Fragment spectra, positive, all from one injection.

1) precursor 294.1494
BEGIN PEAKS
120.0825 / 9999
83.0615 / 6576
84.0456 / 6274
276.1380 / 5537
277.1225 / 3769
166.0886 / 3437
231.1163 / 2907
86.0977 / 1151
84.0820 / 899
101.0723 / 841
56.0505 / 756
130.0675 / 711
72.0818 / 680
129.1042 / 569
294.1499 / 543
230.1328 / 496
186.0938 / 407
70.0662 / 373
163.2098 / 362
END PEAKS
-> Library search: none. Formula: undetermined. Precursor loses NH3 to 277.1225, H2O to 276.1380. Elutes at 3.2 min.

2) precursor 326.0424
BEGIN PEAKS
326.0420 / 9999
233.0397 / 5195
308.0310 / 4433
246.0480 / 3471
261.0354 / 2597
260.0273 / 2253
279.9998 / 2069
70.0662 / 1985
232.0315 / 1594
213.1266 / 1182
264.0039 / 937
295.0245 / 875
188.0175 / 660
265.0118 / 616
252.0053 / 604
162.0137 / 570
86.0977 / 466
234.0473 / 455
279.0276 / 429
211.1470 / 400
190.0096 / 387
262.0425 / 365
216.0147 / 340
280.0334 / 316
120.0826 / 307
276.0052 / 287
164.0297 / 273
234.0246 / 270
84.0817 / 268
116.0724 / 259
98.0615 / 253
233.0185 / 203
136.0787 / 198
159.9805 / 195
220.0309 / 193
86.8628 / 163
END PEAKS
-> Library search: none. Formula: undetermined. Precursor loses H2O to 308.0310, C2H6O to 279.9998. Elutes at 3.2 min.

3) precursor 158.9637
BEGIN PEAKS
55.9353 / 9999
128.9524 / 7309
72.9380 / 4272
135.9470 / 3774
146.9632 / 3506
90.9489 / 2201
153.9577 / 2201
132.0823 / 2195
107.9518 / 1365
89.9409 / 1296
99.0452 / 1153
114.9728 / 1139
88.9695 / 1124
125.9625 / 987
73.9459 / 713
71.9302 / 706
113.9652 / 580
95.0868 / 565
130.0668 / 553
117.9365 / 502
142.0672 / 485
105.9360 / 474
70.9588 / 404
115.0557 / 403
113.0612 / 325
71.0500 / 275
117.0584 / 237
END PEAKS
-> Likely inorganic or metal-containing ion. Confidence 0.80. Elutes at 3.2 min.

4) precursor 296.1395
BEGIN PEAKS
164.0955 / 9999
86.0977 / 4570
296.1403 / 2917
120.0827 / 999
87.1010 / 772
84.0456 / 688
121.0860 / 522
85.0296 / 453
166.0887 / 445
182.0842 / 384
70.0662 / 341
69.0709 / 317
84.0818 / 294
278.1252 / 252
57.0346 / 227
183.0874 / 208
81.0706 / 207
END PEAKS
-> Tentative composition C17H18N3O2+. The call may need more than this one scan. Elutes at 3.2 min.

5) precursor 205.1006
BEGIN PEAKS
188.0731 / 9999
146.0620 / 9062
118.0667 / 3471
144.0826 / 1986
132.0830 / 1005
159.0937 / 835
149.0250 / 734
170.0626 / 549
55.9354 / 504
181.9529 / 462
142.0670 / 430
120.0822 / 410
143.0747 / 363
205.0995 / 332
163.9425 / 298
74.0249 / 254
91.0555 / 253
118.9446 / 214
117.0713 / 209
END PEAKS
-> Tentative composition C16H13+. Possibly formed in the source. Much of the strong signal is not assigned to this ion. Elutes at 3.3 min.

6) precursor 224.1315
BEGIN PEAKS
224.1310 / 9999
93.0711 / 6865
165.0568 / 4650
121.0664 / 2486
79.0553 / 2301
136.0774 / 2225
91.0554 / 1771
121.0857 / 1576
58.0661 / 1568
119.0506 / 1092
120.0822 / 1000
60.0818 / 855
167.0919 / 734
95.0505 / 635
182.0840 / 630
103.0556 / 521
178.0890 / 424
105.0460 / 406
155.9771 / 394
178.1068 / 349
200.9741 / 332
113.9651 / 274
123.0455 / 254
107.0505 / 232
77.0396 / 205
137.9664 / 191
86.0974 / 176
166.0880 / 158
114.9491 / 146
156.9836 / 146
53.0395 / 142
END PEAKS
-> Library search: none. Formula: undetermined. Precursor loses C3H9N to 165.0568. By mass alone: 121.0857 C5H13O3+. Elutes at 3.3 min.

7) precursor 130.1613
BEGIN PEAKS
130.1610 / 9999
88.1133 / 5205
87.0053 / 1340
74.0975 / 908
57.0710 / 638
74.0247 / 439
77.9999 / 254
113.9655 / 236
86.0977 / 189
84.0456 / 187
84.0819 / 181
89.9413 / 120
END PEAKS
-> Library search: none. Formula: undetermined. Precursor loses C3H6 to 88.1133, C4H8 to 74.0975. Elutes at 3.4 min.

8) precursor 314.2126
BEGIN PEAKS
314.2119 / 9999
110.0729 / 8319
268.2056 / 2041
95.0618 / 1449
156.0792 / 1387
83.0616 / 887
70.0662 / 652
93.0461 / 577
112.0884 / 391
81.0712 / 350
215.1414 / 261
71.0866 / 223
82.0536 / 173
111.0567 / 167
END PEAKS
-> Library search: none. Ranked ion formulas (unconfirmed): C20H28NO2+ (38% of fragment height). Precursor loses CH2O2 to 268.2056. Elutes at 3.4 min.

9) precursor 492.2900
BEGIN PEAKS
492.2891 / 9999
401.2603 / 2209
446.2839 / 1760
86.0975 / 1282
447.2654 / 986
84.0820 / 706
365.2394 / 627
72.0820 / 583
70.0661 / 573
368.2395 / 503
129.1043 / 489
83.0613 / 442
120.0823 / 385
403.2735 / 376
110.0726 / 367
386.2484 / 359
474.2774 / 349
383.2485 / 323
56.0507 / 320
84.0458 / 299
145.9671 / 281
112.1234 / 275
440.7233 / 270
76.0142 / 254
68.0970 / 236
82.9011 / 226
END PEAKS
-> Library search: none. Formula: undetermined. Precursor loses H2O to 474.2774, CH2O2 to 446.2839. Elutes at 3.5 min.

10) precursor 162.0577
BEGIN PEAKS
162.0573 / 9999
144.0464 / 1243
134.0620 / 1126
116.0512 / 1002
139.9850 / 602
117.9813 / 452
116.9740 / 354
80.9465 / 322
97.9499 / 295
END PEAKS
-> Tentative composition C6H12NO2S+. The call may need more than this one scan. Elutes at 3.5 min.

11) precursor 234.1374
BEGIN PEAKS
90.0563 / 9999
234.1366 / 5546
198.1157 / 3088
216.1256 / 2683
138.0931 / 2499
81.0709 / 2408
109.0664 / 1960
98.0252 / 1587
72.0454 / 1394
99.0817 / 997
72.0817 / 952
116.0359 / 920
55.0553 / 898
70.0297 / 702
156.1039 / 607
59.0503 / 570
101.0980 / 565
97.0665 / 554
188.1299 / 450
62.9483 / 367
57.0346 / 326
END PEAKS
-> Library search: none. Formula: undetermined. Precursor loses H2O to 216.1256, 2 H2O to 198.1157. Elutes at 3.5 min.

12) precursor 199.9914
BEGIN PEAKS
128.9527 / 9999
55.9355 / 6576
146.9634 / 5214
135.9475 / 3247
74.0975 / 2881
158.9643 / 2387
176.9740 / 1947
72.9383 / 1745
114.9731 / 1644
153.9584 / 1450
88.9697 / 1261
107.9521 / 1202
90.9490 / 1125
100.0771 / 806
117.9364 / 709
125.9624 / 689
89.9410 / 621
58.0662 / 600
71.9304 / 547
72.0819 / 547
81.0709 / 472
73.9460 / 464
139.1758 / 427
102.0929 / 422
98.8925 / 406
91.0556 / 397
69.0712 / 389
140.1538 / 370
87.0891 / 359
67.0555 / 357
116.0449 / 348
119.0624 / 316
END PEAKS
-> Likely inorganic or metal-containing ion. Confidence 0.80. Elutes at 3.5 min.

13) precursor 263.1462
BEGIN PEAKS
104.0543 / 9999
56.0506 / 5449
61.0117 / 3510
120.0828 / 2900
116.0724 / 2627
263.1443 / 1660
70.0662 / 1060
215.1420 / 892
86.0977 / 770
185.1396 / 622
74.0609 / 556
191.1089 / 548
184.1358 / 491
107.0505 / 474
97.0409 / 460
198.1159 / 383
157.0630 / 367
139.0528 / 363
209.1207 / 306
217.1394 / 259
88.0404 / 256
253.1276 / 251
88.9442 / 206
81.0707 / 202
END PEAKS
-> Tentative composition C8H19N6O4+. The call may need more than this one scan. Much of the strong signal is not assigned to this ion. Elutes at 3.6 min.

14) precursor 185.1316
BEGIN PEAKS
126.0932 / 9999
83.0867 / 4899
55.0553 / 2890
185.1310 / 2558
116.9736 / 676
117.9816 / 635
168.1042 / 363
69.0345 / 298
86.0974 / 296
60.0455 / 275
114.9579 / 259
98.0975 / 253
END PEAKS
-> Tentative composition C14H17+. Possibly formed in the source. Elutes at 3.7 min.

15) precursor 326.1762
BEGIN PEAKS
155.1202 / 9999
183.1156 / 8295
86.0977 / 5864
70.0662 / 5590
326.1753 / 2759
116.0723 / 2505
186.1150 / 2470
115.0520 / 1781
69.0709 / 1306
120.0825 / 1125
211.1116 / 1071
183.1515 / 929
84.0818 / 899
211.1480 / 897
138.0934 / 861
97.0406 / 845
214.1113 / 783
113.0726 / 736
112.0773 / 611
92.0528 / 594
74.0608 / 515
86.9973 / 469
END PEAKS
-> Tentative composition C20H24NO3+. This scan alone may not settle the call. Elutes at 3.7 min.

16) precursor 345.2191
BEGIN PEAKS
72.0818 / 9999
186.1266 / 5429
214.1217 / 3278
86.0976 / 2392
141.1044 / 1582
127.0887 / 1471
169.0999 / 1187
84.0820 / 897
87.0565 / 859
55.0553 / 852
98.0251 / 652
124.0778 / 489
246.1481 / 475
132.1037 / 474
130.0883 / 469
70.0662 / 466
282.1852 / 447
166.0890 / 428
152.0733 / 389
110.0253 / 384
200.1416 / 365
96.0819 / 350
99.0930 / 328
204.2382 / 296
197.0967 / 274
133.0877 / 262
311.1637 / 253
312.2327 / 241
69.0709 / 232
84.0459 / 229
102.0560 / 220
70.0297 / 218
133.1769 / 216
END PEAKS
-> Tentative composition C20H29N2O3+. This scan alone may not settle the call. Elutes at 3.8 min.

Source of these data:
Sample origin: Mus musculus
Mass spectrometer: Q Exactive
Study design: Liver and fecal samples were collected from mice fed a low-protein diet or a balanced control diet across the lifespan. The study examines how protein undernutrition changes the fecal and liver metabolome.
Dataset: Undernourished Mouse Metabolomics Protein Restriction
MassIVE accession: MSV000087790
